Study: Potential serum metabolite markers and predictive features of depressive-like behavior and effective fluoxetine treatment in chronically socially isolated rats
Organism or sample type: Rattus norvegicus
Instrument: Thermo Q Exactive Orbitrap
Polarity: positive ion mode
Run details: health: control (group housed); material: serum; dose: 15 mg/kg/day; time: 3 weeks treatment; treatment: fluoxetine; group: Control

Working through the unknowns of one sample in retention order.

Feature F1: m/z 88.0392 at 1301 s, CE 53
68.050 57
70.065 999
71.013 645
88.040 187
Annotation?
Ion formula C3H6NO2+; adduct and structure open. The spectrum may be mixed.

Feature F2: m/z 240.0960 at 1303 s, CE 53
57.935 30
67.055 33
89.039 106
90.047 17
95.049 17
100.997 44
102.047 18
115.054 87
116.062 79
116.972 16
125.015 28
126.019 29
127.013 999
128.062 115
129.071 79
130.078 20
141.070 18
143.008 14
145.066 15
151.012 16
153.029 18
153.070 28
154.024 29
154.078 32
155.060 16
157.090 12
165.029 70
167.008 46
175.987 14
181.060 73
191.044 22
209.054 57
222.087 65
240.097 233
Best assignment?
Ion formula C13H17ClNO+; adduct and structure open. What was isolated is the M+2 isotope of that ion.

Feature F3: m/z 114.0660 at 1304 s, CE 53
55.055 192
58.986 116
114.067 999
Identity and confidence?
Tentative composition C4H8N3O+. This scan alone may not settle the call. The spectrum may be mixed.

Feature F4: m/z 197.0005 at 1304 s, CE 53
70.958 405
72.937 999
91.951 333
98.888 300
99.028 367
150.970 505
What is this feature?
Likely inorganic or metal-containing ion.

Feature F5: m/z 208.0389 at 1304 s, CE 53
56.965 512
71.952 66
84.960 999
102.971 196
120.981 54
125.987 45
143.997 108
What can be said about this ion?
Likely inorganic or metal-containing ion.

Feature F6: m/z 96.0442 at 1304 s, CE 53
68.050 42 C4H6N+ (CO lost)
79.042 222 C5H5N+•
80.919 44
96.045 999 C5H6NO+ (precursor)
Identity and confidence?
Ion C5H6NO+, likely [M+H]+ of C5H5NO; structure open.
Structure candidates for C5H5NO [M+H]+, most likely first: 0.41 Pyridine-N-oxide, [O-][n+]1ccccc1 | 0.06 [O-]C1C=CC=[N+]=C1 | 0.05 4-ethenyl-1,3-oxazole, C=Cc1cocn1 | 0.48 none of these

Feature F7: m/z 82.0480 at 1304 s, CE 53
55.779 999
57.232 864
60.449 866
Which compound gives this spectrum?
Ion formula C4H5N2+; adduct and structure open. What was isolated is the M+1 isotope of that ion.

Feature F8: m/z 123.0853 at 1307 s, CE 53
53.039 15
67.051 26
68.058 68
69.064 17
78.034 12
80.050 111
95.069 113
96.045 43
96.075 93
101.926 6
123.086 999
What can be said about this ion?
Mass differences fit HCN to 96.075. No formula scored well. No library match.

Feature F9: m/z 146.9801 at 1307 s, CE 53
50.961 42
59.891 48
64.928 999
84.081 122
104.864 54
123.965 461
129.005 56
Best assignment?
Likely inorganic or metal-containing ion.

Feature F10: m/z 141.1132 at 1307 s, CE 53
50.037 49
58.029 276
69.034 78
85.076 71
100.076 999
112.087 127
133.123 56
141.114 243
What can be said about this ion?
Ion formula C6H13N4+; adduct and structure open. Much of the strong signal is not assigned to this ion.

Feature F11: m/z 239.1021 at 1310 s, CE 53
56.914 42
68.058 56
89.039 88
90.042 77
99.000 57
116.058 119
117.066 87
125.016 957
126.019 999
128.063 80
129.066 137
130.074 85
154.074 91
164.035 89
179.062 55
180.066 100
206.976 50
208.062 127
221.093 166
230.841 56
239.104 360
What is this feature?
Ion formula C13H17ClNO+; adduct and structure open. What was isolated is the M+1 isotope of that ion.

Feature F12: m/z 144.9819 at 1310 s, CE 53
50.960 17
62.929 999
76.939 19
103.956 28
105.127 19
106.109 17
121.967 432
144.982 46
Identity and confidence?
Likely inorganic or metal-containing ion.

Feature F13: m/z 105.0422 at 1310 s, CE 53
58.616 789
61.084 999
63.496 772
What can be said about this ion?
Ion formula C4H6N2Na+; adduct and structure open. Another ion of the same compound would help confirm this.

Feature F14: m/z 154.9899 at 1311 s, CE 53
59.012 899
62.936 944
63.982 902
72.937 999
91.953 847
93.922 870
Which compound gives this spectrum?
Likely inorganic or metal-containing ion.

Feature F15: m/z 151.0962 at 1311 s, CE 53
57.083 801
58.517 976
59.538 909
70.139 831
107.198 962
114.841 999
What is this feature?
Tentative composition C6H15O4+. This scan alone may not settle the call. Much of the strong signal is not assigned to this ion.

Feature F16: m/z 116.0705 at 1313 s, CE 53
70.065 999 C4H8N+ (CH2O2 lost)
71.013 82 C3H3O2+ (C2H7N lost)
81.114 21
88.040 60 C3H6NO2+ (C2H4 lost)
116.071 115 C5H10NO2+ (precursor)
Identity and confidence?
[M+H]+ of C5H9NO2; best candidate, uncertain: Proline, O=C(O)C1CCCN1.
Structure candidates for C5H9NO2 [M+H]+, most likely first: 0.59 Proline, O=C(O)C1CCCN1 | 0.41 none of these
